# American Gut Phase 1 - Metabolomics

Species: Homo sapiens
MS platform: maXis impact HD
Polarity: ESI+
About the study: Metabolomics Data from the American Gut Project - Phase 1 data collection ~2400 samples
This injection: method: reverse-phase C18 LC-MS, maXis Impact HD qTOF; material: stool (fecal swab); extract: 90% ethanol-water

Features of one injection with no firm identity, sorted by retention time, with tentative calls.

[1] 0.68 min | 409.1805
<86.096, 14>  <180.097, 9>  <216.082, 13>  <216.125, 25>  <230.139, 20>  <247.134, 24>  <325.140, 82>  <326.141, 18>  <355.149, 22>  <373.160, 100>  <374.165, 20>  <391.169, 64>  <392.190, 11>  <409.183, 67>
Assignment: Mass differences fit 2 H2O to 373.160, 3 H2O to 355.149.

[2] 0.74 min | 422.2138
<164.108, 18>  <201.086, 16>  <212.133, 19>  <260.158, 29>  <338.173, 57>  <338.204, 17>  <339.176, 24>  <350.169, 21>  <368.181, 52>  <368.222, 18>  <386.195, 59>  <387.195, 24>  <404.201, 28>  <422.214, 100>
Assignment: Best ion formula, uncertain: C17H32N3O9+. This ion alone may not settle the call.

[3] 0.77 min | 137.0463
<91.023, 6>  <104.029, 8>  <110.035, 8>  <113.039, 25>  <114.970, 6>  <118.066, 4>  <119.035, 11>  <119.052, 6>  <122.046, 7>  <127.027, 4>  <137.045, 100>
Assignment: Best ion formula, uncertain: C5H5N4O+. A better scan would help confirm this.

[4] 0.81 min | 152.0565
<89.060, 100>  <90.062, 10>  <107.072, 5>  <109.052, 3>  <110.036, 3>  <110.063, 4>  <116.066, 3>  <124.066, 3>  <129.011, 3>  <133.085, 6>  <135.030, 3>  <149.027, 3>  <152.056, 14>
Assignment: Composition C5H6N5O+; not identified further. A better scan would help confirm this. Some main peaks are unassigned, so the spectrum may be mixed.

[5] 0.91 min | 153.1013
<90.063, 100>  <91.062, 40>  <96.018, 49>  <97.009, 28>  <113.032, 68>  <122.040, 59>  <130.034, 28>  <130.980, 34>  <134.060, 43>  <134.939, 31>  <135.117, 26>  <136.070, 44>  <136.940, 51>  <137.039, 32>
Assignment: No annotation.

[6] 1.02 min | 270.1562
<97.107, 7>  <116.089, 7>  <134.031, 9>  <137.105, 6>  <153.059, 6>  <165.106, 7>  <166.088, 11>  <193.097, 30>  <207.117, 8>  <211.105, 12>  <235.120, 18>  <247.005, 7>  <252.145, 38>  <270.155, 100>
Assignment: Best ion formula, uncertain: C11H20N5O3+.

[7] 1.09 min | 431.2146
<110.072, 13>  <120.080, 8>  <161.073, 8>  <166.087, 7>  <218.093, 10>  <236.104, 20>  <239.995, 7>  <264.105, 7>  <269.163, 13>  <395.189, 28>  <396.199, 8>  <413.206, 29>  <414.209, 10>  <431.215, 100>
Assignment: Mass differences fit C6H10O5 to 269.163.

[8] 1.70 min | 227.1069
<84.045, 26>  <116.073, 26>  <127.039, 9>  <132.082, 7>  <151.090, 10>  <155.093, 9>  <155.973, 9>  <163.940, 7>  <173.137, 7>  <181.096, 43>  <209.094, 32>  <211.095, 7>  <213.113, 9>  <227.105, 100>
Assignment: Unknown.

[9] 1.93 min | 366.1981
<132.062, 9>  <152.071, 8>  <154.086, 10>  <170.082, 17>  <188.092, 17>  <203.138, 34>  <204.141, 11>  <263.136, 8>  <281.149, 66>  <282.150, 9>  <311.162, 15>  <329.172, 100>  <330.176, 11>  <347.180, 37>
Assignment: Small ions: 154.086 C8H12NO2+, 152.071 C8H10NO2+.

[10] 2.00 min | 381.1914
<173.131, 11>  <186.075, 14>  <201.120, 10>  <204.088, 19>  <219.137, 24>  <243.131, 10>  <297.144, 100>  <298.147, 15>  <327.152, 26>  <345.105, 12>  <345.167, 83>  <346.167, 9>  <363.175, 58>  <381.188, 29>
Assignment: Best ion formula, uncertain: C21H25N4O3+. This spectrum alone may not be enough to confirm it.

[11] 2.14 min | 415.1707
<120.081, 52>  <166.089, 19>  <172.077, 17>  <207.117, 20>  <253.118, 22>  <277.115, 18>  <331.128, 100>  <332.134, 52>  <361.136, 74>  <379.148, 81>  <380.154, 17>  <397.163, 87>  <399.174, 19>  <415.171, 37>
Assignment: Best ion formula, uncertain: C18H27N2O9+. A better scan would help confirm this.

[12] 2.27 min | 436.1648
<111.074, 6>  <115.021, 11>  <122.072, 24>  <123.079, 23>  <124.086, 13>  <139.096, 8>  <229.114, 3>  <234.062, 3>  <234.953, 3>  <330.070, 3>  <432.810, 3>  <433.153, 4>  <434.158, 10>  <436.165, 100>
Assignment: Small ions: 122.072 C6H8N3+.

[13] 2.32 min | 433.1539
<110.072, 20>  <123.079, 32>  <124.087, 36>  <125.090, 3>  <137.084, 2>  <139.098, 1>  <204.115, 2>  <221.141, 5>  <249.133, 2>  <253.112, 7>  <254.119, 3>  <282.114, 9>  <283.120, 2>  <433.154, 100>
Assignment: Candidate ion formulas, none certain: C20H25N4O5S+ 0.66. Top candidate: [M+H]+ of C20H24N4O5S. Assuming C20H25N4O5S+: peaks explained: 282.114 C17H16NO3+, 253.112 C11H17N4OS+, 139.098 C6H11N4+, 124.087 C6H10N3+, 110.072 C5H8N3+.

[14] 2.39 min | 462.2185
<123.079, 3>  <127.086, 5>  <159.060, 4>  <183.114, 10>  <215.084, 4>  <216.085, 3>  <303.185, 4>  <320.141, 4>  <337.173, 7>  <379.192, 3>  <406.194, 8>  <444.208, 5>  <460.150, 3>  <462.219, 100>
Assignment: Mass differences fit H2O to 444.208.

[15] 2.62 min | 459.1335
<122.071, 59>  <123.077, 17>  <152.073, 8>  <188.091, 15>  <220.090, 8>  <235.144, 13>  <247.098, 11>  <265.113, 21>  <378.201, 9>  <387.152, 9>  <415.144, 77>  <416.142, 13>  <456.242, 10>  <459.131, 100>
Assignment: Mass differences fit CO2 to 415.144. Small ions: 122.071 C6H8N3+. Candidate ion formulas, none certain: C21H23N4O6S+ 0.31.

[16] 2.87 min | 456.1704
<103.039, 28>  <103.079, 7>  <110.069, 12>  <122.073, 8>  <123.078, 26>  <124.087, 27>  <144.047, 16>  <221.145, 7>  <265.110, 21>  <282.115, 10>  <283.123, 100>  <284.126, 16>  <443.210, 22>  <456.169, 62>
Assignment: Small ions: 124.087 C6H10N3+, 103.039 C4H7O3+.

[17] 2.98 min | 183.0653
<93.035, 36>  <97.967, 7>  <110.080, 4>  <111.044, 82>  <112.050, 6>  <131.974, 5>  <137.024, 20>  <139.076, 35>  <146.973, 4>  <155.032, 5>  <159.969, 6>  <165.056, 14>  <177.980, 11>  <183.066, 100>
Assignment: Best ion formula, uncertain: C9H11O4+. This ion alone may not settle the call. Estimated probability 0.85.
Annotated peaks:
111.044 = C6H7O2+ (loss of C3H4O2)
137.024 = C7H5O3+ (loss of C2H6O)
139.076 = C8H11O2+ (loss of CO2)
183.066 = C9H11O4+ (precursor)

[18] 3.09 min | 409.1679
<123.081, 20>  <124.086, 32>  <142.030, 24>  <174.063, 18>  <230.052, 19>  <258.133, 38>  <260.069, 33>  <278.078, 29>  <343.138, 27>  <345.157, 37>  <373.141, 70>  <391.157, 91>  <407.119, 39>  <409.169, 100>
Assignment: Mass differences fit H2O to 391.157. Small ions: 123.081 C8H11O+.

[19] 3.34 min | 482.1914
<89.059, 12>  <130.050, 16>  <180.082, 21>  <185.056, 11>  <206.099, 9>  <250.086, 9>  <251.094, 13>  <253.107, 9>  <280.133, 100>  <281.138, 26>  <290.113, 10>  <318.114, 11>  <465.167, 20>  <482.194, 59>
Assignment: Candidate ion formulas, none certain: C25H28N3O7+ 0.62. Assuming C25H28N3O7+: assigned ions: 465.167 C25H25N2O7+, 318.114 C20H16NO3+, 290.113 C14H16N3O4+, 280.133 C18H18NO2+, 253.107 C13H17O5+, 250.086 C16H12NO2+, 185.056 C7H9N2O4+, 180.082 C13H10N+, 130.050 C5H8NO3+.

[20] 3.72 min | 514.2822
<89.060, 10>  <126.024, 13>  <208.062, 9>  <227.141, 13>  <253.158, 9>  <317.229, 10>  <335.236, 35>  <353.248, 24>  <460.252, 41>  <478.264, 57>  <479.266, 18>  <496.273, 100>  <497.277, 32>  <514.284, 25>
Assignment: Ion C26H44NO7S+, likely [M+H]+ of C26H43NO7S; structure open. Likely class: Steroids and steroid derivatives. Estimated probability 0.82.
Candidates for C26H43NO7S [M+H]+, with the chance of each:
CC(CCC(=O)NCCS(=O)(=O)O)C1CCC2C3C(=O)C(O)C4CC(O)CCC4(C)C3CCC12C (in silico), p=0.11
7-oxo-taurodeoxycholate, CC(CCC(=O)NCCS(=O)(=O)O)C1CCC2C3C(=O)CC4CC(O)CCC4(C)C3CC(O)C12C, p=0.09
not listed, p=0.80
Annotated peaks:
208.062 = C10H10NO4+
253.158 = C18H21O+
317.229 = C21H33S+
353.248 = C24H33O2+
460.252 = C26H38NO4S+ (loss of 3 H2O)
478.264 = C26H40NO5S+ (loss of 2 H2O)
496.273 = C26H42NO6S+ (loss of H2O)
514.284 = C26H44NO7S+ (precursor)

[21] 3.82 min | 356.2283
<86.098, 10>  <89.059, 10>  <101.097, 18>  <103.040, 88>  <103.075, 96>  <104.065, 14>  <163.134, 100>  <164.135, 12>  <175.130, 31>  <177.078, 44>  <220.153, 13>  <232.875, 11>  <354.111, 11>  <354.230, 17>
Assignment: Small ions: 89.059 C4H9O2+.

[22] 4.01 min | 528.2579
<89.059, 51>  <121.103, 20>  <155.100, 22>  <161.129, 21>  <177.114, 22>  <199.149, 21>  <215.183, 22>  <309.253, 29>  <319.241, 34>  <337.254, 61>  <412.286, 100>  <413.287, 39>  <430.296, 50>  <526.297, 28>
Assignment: Small ions: 161.129 C7H17N2O2+.

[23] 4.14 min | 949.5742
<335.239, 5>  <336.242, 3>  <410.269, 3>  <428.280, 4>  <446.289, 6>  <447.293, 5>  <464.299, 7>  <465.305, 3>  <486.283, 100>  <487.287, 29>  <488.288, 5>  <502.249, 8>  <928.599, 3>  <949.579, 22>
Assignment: Tentatively 7-oxo-glycodeoxycholate, CC(CCC(=O)NCC(=O)O)C1CCC2C3C(=O)CC4CC(O)CCC4(C)C3CC(O)C12C (C26H41NO6, [2M+Na]+). Likely class: Steroids and steroid derivatives. This ion alone may not settle the call. Estimated probability 0.54.
Annotated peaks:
447.293 = C21H44NaO8+
464.299 = C24H43NNaO6+
486.283 = C26H41NNaO6+

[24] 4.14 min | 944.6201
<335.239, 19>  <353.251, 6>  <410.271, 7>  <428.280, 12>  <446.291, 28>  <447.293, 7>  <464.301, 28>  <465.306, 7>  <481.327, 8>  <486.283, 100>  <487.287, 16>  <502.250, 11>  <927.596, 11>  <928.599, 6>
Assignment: Tentatively 7-oxo-glycodeoxycholate, CC(CCC(=O)NCC(=O)O)C1CCC2C3C(=O)CC4CC(O)CCC4(C)C3CC(O)C12C (C26H41NO6, [2M+NH4]+). This ion alone may not settle the call. Estimated probability 0.56.
Annotated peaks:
410.271 = C26H36NO3+
428.280 = C26H38NO4+
446.291 = C26H40NO5+
464.301 = C26H42NO6+
481.327 = C26H45N2O6+
502.250 = C33H32N3O2+
927.596 = C52H83N2O12+ (loss of NH3)

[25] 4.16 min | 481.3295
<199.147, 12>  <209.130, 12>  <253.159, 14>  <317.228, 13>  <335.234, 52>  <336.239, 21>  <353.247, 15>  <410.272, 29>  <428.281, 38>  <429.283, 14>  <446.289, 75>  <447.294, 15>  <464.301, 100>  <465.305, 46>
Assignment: Tentatively 7-oxo-glycodeoxycholate, CC(CCC(=O)NCC(=O)O)C1CCC2C3C(=O)CC4CC(O)CCC4(C)C3CC(O)C12C (C26H41NO6, [M+NH4]+). Likely class: Steroids and steroid derivatives. Estimated probability 0.57.
Candidates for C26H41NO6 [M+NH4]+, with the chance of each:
7-oxo-glycodeoxycholate, CC(CCC(=O)NCC(=O)O)C1CCC2C3C(=O)CC4CC(O)CCC4(C)C3CC(O)C12C, p=0.57
not listed, p=0.43
Annotated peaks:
253.159 = C18H21O+
317.228 = C24H29+
335.234 = C19H31N2O3+
353.247 = C24H33O2+
428.281 = C26H38NO4+ (loss of 2 H2O + NH3)
464.301 = C26H42NO6+ (loss of NH3)

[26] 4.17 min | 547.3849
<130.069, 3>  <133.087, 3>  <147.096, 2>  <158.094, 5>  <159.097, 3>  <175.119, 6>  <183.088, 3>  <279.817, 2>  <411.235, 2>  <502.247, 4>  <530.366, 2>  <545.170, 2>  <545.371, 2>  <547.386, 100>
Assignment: Best ion formula, uncertain: C30H51N4O5+.

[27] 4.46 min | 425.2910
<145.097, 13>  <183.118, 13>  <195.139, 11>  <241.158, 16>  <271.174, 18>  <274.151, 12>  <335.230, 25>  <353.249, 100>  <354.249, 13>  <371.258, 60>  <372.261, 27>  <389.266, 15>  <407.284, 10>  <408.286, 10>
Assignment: Ion C24H41O6+, likely [M+H]+ of C24H40O6; structure open. Estimated probability 0.80.
Candidates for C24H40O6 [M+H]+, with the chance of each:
CC(CCC(=O)O)C1CCC2C3C(O)C(O)C4CC(O)CCC4(C)C3CC(O)C12C, p=0.10
CC(CCC(=O)O)C1CCC2C3C(O)C(O)C4CCC(O)CC4(C)C3CC(O)C12C, p=0.04
CC(CCC(=O)O)C1CCC2C3C(O)CC4CCC(O)C(O)C4(C)C3CC(O)C12C, p=0.03
CC(CCC(=O)O)C1CCC2C3C(O)CC4(O)CC(O)CCC4(C)C3CC(O)C12C, p=0.03
not listed, p=0.80
Annotated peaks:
183.118 = C14H15+
195.139 = C12H19O2+
353.249 = C24H33O2+ (loss of H8O4)
371.258 = C24H35O3+ (loss of 3 H2O)

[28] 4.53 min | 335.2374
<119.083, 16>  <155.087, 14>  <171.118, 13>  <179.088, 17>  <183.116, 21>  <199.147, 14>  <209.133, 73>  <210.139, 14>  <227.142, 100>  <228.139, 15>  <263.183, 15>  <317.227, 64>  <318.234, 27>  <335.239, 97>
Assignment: Composition C24H31O+; not identified further. This ion alone may not settle the call.

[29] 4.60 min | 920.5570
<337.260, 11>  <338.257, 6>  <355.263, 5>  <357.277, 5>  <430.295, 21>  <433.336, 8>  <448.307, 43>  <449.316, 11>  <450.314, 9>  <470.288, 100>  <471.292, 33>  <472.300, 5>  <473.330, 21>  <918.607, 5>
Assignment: Best ion formula, uncertain: C46H82NO17+. Estimated probability 0.57.
Annotated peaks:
337.260 = C17H37O6+
355.263 = C24H35O2+
430.295 = C26H40NO4+
448.307 = C26H42NO5+
470.288 = C25H42O8+•
472.300 = C35H38N+
473.330 = C32H43NO2+•
